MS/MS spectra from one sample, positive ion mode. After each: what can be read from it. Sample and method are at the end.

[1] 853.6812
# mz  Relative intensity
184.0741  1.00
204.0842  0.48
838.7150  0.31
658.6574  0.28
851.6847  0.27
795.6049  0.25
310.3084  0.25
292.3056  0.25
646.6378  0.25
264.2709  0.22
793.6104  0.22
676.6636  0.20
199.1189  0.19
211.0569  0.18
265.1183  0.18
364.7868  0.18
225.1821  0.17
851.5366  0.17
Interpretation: Ion formula probably C49H94N2O7P+. It comes off at 9.5 min.
Peak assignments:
  184.0741: C5H15NO4P+
  310.3084: C20H40NO+
  793.6104: C47H86O7P+ (C2H8N2 lost)
  795.6049: C45H84N2O7P+ (C4H10 lost)

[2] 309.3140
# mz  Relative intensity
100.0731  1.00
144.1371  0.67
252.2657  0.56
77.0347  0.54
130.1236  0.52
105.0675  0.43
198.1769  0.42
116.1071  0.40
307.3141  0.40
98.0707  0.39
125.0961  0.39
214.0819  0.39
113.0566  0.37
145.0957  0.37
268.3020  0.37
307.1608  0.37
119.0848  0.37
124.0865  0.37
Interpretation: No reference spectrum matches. No formula scored well. Fragments with one fitting formula: 98.0707 C4H8N3+. It comes off at 9.6 min.

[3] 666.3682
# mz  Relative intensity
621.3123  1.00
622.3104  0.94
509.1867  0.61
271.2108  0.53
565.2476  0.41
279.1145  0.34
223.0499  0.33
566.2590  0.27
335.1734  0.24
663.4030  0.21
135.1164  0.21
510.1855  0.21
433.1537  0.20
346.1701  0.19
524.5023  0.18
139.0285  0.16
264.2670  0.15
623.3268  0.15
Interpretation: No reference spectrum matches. No formula scored well. Mass differences fit C2H7N to 621.3123. Fragments with one fitting formula: 135.1164 C10H15+. It comes off at 9.7 min.

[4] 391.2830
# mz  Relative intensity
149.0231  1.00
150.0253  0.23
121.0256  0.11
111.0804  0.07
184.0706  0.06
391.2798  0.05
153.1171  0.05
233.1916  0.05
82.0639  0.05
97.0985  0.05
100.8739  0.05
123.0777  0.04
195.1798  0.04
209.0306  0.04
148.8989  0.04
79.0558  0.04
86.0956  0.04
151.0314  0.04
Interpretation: C24H39O4+; most likely C24H38O4 as [M+H]+. No structure assigned. Likely class: Benzene and substituted derivatives. It comes off at 10.0 min.
Peak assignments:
  111.0804: C7H11O+
  149.0231: C8H5O3+
  391.2798: precursor
Ranked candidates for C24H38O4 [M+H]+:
  2-O-octan-3-yl 1-O-octyl benzene-1,2-dicarboxylate, CCCCCCCCOC(=O)c1ccccc1C(=O)OC(CC)CCCCC 11%
  Dioctyl Phthalate, CCCCCCCCOC(=O)c1ccccc1C(=O)OCCCCCCCC 6%
  2-O-decyl 1-O-hexyl benzene-1,2-dicarboxylate, CCCCCCCCCCOC(=O)c1ccccc1C(=O)OCCCCCC 4%
  other 79%

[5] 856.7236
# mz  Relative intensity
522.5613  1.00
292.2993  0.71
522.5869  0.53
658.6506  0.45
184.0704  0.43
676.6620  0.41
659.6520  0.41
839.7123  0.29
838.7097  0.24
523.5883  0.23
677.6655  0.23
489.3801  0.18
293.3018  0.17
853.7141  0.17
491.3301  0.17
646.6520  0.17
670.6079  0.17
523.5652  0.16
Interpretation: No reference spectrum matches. No formula scored well. Mass differences fit H2O to 838.7097, C6H12O6 to 676.6620. It comes off at 10.0 min.

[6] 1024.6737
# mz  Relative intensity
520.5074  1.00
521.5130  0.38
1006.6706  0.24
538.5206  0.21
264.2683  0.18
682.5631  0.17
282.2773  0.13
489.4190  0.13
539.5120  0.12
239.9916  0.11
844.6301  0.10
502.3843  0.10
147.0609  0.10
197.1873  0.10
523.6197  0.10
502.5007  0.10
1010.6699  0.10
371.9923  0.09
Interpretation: C52H98NO18+; most likely C52H97NO18 as [M+H]+. No structure assigned. Some main peaks are unassigned, so the spectrum may be mixed. It comes off at 10.3 min.

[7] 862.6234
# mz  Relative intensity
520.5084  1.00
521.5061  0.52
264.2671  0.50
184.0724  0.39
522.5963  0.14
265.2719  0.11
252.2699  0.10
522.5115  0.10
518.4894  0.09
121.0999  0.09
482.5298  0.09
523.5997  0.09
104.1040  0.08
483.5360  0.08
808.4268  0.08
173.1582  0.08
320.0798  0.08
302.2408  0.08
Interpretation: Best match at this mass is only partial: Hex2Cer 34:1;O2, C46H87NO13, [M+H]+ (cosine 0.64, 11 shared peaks). No formula scored well. It comes off at 10.5 min.

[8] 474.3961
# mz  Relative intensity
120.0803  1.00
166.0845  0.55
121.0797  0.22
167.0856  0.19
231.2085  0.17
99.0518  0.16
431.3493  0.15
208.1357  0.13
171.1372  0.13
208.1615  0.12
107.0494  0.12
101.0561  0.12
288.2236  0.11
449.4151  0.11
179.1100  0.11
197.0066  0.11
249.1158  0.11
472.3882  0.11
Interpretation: C30H52NO3+; most likely C30H51NO3 as [M+H]+. No structure assigned. Some main peaks are unassigned, so the spectrum may be mixed. It comes off at 10.6 min.

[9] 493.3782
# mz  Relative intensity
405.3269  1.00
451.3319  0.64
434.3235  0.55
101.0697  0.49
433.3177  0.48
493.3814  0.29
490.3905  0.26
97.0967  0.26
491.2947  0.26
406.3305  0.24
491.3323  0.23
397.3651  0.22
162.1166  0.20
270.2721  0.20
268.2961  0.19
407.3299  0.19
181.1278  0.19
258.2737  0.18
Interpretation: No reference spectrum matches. No formula scored well. Mass differences fit C3H6 to 451.3319. Fragments with one fitting formula: 101.0697 C4H9N2O+. It comes off at 10.8 min.

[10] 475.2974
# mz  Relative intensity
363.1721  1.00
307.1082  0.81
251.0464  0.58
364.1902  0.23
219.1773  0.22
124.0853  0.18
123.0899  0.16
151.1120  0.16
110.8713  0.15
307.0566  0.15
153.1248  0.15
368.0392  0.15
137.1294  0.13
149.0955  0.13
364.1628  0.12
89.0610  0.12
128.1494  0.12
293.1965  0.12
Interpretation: C28H44O4P+; most likely C28H43O4P as [M+H]+. No structure assigned. It comes off at 10.8 min.

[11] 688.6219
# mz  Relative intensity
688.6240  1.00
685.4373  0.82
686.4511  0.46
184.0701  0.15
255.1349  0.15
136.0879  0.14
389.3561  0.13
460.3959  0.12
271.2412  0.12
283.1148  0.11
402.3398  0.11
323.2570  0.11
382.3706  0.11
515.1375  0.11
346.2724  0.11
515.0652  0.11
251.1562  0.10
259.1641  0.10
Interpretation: Ion formula probably C42H83NNaO4+. Another ion of the same compound would help confirm this. Some main peaks are unassigned, so the spectrum may be mixed. It comes off at 10.9 min.

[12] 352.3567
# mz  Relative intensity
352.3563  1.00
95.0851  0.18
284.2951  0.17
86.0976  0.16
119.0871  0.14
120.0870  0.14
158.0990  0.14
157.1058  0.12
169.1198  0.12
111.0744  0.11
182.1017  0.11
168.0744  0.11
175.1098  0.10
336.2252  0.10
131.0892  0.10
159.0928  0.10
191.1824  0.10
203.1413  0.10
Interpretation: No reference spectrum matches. No formula scored well. Mass differences fit C5H8 to 284.2951. Fragments with one fitting formula: 95.0851 C7H11+. It comes off at 10.9 min.

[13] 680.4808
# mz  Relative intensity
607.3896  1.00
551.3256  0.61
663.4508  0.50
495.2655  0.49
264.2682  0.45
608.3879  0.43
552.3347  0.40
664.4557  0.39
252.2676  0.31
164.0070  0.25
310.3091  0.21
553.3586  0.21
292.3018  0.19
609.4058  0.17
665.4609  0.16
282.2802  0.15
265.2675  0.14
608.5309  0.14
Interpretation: Ion formula probably C42H67NO4P+. It comes off at 11.0 min.
Peak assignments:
  252.2676: C17H34N+
  264.2682: C18H34N+
  282.2802: C18H36NO+
  310.3091: C20H40NO+
  495.2655: C30H40O4P+ (C12H27N lost)
  551.3256: C34H48O4P+ (C8H19N lost)
  552.3347: C34H49O4P+•
  607.3896: C38H56O4P+ (C4H11N lost)
  608.3879: C37H55NO4P+ (C5H12 lost)
  609.4058: C38H58O4P+ (C4H9N lost)
  663.4508: C42H64O4P+ (NH3 lost)

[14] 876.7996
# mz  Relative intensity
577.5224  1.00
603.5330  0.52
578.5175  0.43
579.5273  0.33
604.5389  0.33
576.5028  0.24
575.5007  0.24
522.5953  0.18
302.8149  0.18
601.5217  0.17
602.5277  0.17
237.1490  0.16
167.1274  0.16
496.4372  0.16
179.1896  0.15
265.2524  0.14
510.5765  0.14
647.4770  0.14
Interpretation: Ion formula C55H106NO6+; adduct and structure open. It comes off at 11.3 min.

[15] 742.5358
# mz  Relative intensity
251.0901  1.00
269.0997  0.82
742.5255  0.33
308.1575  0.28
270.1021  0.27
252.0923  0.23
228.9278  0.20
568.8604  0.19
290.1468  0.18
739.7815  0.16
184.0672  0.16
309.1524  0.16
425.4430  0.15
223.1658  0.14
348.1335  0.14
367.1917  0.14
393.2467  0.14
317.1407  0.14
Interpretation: Ion formula probably C41H77NO8P+. A better scan would help confirm this. It comes off at 11.5 min.

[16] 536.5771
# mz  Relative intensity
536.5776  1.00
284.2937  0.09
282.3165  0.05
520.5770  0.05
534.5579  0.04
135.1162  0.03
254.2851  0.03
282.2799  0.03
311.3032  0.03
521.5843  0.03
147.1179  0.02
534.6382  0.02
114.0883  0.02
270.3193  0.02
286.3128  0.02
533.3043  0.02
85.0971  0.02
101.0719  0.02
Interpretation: Ion formula probably C36H74NO+. It comes off at 11.5 min.

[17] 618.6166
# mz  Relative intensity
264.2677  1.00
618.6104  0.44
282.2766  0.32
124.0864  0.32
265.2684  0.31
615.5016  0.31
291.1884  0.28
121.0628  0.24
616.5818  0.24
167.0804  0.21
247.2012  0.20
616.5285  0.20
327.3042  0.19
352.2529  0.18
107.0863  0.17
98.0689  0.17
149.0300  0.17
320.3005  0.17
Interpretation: Ion formula probably C41H80NO2+. Some main peaks are unassigned, so the spectrum may be mixed. It comes off at 11.6 min.

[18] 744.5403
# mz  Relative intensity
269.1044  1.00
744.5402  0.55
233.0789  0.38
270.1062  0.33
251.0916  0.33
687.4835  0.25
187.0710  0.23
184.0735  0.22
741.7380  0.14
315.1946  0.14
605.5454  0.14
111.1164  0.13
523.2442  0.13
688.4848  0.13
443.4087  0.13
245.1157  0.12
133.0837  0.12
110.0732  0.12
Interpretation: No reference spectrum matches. No formula scored well. Fragments with one fitting formula: 111.1164 C8H15+. It comes off at 11.6 min.

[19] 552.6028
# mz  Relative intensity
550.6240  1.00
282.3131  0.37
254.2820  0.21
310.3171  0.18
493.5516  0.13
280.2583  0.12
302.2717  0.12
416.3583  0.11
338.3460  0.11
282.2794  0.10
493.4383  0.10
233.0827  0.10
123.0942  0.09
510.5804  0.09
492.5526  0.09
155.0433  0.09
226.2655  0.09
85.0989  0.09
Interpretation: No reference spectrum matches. No formula scored well. It comes off at 11.7 min.

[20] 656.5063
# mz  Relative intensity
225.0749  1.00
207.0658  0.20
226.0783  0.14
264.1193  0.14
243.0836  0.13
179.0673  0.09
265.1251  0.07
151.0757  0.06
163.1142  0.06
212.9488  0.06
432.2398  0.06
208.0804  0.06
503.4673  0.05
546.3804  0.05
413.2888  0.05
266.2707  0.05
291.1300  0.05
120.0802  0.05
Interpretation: Ion formula probably C37H70NO8+. A better scan would help confirm this. It comes off at 11.7 min.
Peak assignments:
  151.0757: C9H11O2+
  207.0658: C11H11O4+
  208.0804: C7H14NO6+
  225.0749: C11H13O5+
  413.2888: C23H41O6+
  503.4673: C30H63O5+ (C7H7NO3 lost)

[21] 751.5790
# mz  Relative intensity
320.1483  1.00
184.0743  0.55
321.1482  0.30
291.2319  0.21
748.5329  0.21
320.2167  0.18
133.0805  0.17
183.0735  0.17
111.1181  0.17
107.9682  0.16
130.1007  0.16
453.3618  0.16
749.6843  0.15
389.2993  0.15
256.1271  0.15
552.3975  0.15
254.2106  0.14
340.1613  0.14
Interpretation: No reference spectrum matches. No formula scored well. It comes off at 11.9 min.

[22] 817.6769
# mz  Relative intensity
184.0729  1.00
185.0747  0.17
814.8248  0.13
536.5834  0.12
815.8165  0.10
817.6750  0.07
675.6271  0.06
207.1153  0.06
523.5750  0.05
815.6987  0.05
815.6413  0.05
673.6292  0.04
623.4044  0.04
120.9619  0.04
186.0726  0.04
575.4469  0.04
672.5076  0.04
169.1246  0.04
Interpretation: Tentatively the lipid PC O-38:2 (C46H90NO7P, [M+NH4]+). It comes off at 11.9 min.
Peak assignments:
  184.0729: C5H15NO4P+
  817.6750: precursor

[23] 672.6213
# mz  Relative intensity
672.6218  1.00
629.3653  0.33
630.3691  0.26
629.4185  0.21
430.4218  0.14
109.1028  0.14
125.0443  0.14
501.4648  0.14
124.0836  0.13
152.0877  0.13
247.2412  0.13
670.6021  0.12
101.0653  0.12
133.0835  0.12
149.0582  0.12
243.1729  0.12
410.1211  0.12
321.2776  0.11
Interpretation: Ion formula probably C42H83NNaO3+. Another ion of the same compound would help confirm this. It comes off at 11.9 min.

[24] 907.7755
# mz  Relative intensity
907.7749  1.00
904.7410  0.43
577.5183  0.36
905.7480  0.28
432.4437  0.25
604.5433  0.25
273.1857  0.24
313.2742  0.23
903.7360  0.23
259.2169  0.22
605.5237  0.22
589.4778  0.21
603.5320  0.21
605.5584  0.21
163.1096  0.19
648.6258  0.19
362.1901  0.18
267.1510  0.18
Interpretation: Ion formula C57H104NaO6+; adduct and structure open. Another ion of the same compound would help confirm this. It comes off at 12.1 min.

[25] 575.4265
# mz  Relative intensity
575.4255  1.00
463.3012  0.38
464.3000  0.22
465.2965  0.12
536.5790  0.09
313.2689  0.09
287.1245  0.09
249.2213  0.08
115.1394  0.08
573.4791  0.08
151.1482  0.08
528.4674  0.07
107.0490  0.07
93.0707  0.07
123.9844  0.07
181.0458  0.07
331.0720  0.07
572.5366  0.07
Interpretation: Ion formula probably C33H60NaO6+. A better scan would help confirm this. It comes off at 12.1 min.

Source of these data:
Study organism: Pseudomonas aeruginosa group
Mass spectrometer: maXis
Setting: pH 8.5
Material: sputum culture in artificial CF medium
Data set: WinCF pH Experiments
